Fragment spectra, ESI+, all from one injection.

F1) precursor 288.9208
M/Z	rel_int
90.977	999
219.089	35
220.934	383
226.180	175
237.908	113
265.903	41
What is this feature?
Reads as inorganic or metal-containing ion. (p = 0.80). Elutes at 316 s.

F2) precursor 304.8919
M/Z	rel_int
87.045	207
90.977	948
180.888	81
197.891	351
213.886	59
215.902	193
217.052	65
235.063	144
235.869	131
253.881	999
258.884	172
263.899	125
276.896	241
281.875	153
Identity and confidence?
Reads as inorganic or metal-containing ion. (p = 0.80). Elutes at 319 s.

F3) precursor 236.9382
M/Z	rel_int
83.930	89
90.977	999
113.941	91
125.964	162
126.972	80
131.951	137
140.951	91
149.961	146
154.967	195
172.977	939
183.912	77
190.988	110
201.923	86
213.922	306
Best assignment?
Reads as inorganic or metal-containing ion. (p = 0.80). Elutes at 320 s.

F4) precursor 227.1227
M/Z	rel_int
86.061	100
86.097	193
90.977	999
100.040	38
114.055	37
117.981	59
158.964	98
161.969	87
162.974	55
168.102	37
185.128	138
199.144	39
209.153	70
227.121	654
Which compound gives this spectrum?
Fragments with one fitting formula: 86.097 C5H12N+, 86.061 C4H8NO+. Elutes at 322 s.

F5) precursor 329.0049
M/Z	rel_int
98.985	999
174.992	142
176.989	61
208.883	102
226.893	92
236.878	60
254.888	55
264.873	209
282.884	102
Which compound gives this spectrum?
Reads as inorganic or metal-containing ion. (p = 0.80). Elutes at 326 s.

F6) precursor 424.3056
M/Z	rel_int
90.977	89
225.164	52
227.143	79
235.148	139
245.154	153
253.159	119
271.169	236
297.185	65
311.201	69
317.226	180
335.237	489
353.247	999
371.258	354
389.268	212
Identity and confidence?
Tentatively 7-Ketodeoxycholic acid, CC(CCC(=O)O)C1CCC2C3C(=O)CC4CC(O)CCC4(C)C3CC(O)C12C (C24H38O5, [M+NH4]+). Class: Steroids and steroid derivatives. (p = 0.65). Elutes at 337 s.
Possible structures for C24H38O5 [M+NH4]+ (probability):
7-Ketodeoxycholic acid, CC(CCC(=O)O)C1CCC2C3C(=O)CC4CC(O)CCC4(C)C3CC(O)C12C: 0.65
something else: 0.35
Peak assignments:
m/z 225.164 C17H21+
m/z 227.143 C16H19O+
m/z 311.201 C21H27O2+
m/z 335.237 C24H31O+ loss of H11NO4
m/z 353.247 C24H33O2+ loss of H9NO3
m/z 371.258 C24H35O3+ loss of 2 H2O + NH3
m/z 389.268 C24H37O4+ loss of H2O + NH3

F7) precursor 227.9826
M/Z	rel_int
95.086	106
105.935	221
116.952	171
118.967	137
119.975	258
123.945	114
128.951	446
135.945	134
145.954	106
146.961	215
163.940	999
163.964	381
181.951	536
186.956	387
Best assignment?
Reads as inorganic or metal-containing ion. (p = 0.80). Elutes at 344 s.

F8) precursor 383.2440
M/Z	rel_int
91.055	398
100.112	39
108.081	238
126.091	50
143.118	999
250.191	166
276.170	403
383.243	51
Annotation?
Likely 1-benzyl-3-[6-(benzylcarbamoylamino)hexyl]urea, O=C(NCCCCCCNC(=O)NCc1ccccc1)NCc1ccccc1 (C22H30N4O2, [M+H]+). Class: Benzene and substituted derivatives. (p = 0.74). Elutes at 345 s.
Possible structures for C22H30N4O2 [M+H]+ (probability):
1-benzyl-3-[6-(benzylcarbamoylamino)hexyl]urea, O=C(NCCCCCCNC(=O)NCc1ccccc1)NCc1ccccc1: 0.74
something else: 0.26
Peak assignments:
m/z 91.055 C7H7+ benzyl/tropylium
m/z 108.081 C7H10N+
m/z 126.091 C7H12NO+
m/z 143.118 C7H15N2O+
m/z 250.191 C14H24N3O+
m/z 276.170 C15H22N3O2+
m/z 383.243 precursor

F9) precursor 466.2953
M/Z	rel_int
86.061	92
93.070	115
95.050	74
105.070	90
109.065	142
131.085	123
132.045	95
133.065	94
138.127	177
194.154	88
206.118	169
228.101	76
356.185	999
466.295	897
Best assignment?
Best ion formula, uncertain: C29H40NO4+. (p = 0.70). Elutes at 371 s.
Possible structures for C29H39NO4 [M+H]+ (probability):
Heronamide A, CCCC=CC=CCC1CC(O)C2C3C(C)=CC4C=CC(O)C(O)C4C(C)=CC=CC3C(=O)N12: 0.09
Nivelactam B, CCCC=CC=CCC1CC(O)C(O)C2C(C)=CC3C=CC4OC4C3C(C)=CC=CC2C(=O)N1: 0.05
something else: 0.86
Peak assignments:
m/z 86.061 C4H8NO+
m/z 93.070 C7H9+
m/z 95.050 C6H7O+
m/z 105.070 C8H9+
m/z 109.065 C7H9O+
m/z 131.085 C10H11+
m/z 132.045 C8H6NO+
m/z 133.065 C9H9O+
m/z 138.127 C9H16N+
m/z 194.154 C12H20NO+
m/z 206.118 C12H16NO2+
m/z 228.101 C14H14NO2+
m/z 356.185 C21H26NO4+
m/z 466.295 precursor

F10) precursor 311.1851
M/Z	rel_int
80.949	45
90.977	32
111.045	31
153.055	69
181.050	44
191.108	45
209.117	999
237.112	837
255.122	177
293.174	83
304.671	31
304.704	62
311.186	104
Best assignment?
C17H27O5+; most likely C17H26O5 as [M+H]+. No structure assigned. (p = 0.83). Elutes at 374 s.
Peak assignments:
m/z 153.055 C8H9O3+
m/z 181.050 C9H9O4+
m/z 191.108 C12H15O2+
m/z 209.117 C12H17O3+
m/z 237.112 C13H17O4+ loss of C4H10O
m/z 255.122 C13H19O5+ loss of C4H8
m/z 293.174 C17H25O4+ loss of H2O
m/z 311.186 precursor

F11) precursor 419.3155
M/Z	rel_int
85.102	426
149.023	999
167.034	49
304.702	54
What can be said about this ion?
C26H43O4+; most likely C26H42O4 as [M+H]+. No structure assigned. Class: Benzene and substituted derivatives. (p = 0.99). Elutes at 375 s.
Possible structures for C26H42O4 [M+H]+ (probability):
Diisononyl phthalate, CC(C)CCCCCCOC(=O)c1ccccc1C(=O)OCCCCCCC(C)C: 0.30
Bis(3,5,5-trimethylhexyl) phthalate, CC(CCOC(=O)c1ccccc1C(=O)OCCC(C)CC(C)(C)C)CC(C)(C)C: 0.06
Dinonyl phthalate, CCCCCCCCCOC(=O)c1ccccc1C(=O)OCCCCCCCCC: 0.05
something else: 0.59
Peak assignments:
m/z 85.102 C6H13+
m/z 149.023 C8H5O3+
m/z 167.034 C8H7O4+

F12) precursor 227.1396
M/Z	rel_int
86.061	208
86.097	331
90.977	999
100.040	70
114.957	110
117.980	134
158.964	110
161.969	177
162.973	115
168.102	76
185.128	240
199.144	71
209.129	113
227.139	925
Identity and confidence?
Ion formula C11H19N2O3+; adduct and structure open. Elutes at 375 s.

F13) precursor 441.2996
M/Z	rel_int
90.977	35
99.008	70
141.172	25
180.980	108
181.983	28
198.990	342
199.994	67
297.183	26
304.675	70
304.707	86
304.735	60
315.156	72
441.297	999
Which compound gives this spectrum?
Ion formula C26H42NaO4+; adduct and structure open. Another ion of the same compound would help confirm this. Elutes at 379 s.

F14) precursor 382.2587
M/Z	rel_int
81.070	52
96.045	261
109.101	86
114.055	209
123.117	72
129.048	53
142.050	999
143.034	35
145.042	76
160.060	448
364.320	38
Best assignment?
A weak lead: FA 17:2 amide of aspartic acid, C21H35NO5, [M+H]+. (p = 0.51). Elutes at 380 s.
Peak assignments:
m/z 81.070 C6H9+
m/z 96.045 C5H6NO+
m/z 109.101 C8H13+
m/z 114.055 C5H8NO2+
m/z 123.117 C9H15+
m/z 142.050 C6H8NO3+
m/z 160.060 C6H10NO4+

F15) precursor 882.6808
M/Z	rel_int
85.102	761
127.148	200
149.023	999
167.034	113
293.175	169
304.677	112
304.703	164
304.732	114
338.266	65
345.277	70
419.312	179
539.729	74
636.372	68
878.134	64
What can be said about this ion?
Fragments with one fitting formula: 127.148 C9H19+, 85.102 C6H13+. Elutes at 382 s.

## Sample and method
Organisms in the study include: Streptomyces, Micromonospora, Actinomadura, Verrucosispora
Instrument: Q Exactive
Run details: method: Q Exactive, C18, positive mode; strain: PTE-026; medium: medium A1; time: 7 days; extract: ethyl acetate; material: bacterial culture crude extract
Data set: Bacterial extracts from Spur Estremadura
